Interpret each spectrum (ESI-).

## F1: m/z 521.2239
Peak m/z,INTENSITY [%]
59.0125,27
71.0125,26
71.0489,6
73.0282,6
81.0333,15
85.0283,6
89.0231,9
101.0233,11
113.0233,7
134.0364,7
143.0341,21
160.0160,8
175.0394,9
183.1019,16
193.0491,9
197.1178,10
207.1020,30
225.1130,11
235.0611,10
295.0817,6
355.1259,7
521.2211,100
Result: Mass differences fit C12H20O10 to 197.1178. Energy setting: 27.5.

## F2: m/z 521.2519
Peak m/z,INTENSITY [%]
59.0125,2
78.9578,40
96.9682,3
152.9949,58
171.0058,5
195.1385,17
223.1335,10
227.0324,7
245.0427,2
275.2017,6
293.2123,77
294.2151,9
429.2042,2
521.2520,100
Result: A weak lead: LPG 18:3;O, C24H43O10P, [M-H]-. Energy setting: 27.5.

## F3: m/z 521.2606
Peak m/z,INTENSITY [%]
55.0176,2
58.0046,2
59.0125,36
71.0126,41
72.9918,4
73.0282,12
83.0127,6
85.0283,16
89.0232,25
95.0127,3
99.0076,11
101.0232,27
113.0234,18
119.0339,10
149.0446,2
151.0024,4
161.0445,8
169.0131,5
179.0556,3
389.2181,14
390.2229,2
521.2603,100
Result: Mass differences fit C5H8O4 to 389.2181. Candidate ion formulas, none certain: C25H37N4O8-, score 0.13. Energy setting: 27.5.

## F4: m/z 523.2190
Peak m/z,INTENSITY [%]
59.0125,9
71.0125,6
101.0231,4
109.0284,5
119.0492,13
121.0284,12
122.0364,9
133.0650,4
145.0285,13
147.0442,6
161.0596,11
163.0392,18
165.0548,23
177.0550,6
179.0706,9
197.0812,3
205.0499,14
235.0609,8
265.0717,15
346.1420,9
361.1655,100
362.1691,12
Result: By mass alone: 122.0364 C5H4N3O-. Candidate ion formulas, none certain: C27H31N4O7-, score 0.11. Energy setting: 27.5.

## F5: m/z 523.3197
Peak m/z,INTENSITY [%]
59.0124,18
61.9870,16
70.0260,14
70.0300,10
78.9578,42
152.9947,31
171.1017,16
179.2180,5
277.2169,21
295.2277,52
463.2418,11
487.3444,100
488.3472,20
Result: Mass differences fit HCl to 487.3444. By mass alone: 70.0300 C3H4NO-. Energy setting: 27.5.

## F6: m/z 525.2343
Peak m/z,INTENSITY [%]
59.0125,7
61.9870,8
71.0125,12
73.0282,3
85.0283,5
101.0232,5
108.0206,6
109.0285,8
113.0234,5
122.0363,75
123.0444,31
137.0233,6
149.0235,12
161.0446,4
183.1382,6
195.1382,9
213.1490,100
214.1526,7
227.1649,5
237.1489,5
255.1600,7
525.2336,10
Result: By mass alone: 122.0363 C5H4N3O-, 108.0206 C4H2N3O-. Energy setting: 27.5.

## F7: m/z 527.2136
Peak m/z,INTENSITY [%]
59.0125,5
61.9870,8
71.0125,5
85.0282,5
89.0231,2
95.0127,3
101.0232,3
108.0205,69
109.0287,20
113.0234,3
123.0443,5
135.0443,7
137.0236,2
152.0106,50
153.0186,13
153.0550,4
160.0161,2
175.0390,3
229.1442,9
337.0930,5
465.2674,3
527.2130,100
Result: Best ion formula, uncertain: C25H35O12-. The call may need more than this one scan. Energy setting: 27.5.

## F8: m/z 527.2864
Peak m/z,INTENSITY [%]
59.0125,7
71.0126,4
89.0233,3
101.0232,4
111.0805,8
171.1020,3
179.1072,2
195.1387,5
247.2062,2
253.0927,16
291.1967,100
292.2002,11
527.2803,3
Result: Likely formula C27H44O10 ([M-H]-, ion C27H43O10-). Energy setting: 27.5.
Peak assignments: 527.2803 precursor; 291.1967 C18H27O3-; 253.0927 C9H17O8-; 195.1387 C12H19O2-

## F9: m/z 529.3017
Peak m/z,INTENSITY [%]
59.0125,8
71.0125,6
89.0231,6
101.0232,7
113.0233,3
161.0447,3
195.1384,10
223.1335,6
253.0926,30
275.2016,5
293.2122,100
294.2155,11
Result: A weak lead: MGMG 18:3;O, C27H46O10, [M-H]-. Energy setting: 27.5.
Peak assignments: 293.2122 C18H29O3-; 275.2016 C18H27O2-; 253.0926 C9H17O8-; 223.1335 C13H19O3-; 195.1384 C12H19O2-

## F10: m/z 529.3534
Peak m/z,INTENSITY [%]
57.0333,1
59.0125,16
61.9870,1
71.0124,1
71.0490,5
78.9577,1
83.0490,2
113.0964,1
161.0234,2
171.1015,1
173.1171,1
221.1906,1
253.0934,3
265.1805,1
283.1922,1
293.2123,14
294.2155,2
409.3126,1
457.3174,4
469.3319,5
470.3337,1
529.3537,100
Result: Ion formula C32H49O6-; adduct and structure open. Energy setting: 27.5.

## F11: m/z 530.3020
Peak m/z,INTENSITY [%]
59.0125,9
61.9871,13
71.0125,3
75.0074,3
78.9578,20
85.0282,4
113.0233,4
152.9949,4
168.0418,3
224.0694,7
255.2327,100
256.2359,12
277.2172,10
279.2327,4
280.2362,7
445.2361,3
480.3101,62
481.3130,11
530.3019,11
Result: Best ion formula, uncertain: C24H50ClNO7P-. The call may need more than this one scan. Energy setting: 27.5.

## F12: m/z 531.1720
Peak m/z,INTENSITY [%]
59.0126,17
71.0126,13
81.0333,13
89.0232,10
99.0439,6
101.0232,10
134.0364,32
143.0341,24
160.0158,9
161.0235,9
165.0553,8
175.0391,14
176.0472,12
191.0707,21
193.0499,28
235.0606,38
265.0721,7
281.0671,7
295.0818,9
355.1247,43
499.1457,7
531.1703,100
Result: Likely formula C23H32O14 ([M-H]-, ion C23H31O14-). Energy setting: 27.5.
Peak assignments: 531.1703 precursor; 499.1457 C22H27O13- (CH4O lost); 355.1247 C13H23O11-; 295.0818 C14H15O7-; 281.0671 C13H13O7-; 265.0721 C13H13O6-; 235.0606 C12H11O5-; 193.0499 C10H9O4-; 191.0707 C11H11O3-; 176.0472 C10H8O3-•; 165.0553 C9H9O3-; 143.0341 C6H7O4-

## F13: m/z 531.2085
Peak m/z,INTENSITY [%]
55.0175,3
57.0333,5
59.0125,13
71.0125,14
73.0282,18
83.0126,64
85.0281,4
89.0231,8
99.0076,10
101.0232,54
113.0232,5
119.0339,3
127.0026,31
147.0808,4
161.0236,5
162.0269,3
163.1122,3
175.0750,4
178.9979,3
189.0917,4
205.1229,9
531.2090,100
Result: Candidate ion formulas, none certain: C25H31N4O9-, score 0.09. Energy setting: 27.5.

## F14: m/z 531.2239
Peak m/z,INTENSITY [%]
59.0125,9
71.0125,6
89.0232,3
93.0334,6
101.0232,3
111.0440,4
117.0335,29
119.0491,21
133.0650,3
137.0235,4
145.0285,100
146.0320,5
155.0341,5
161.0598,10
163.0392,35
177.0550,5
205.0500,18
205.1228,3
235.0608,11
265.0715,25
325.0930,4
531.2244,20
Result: Candidate ion formulas, none certain: C29H31N4O6-, score 0.12. Energy setting: 27.5.

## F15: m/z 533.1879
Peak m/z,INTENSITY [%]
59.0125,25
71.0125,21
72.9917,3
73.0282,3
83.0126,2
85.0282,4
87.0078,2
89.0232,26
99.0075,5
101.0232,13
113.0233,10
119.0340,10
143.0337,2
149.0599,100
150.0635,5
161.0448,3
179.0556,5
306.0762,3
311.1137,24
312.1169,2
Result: Best ion formula, uncertain: C23H33O14-. Energy setting: 27.5.

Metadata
Study organism: Catalpa ovata
Acquired on: Q Exactive
Study: Reference metabolome of Catalpa ovata, several tissues, redundant spectra removed
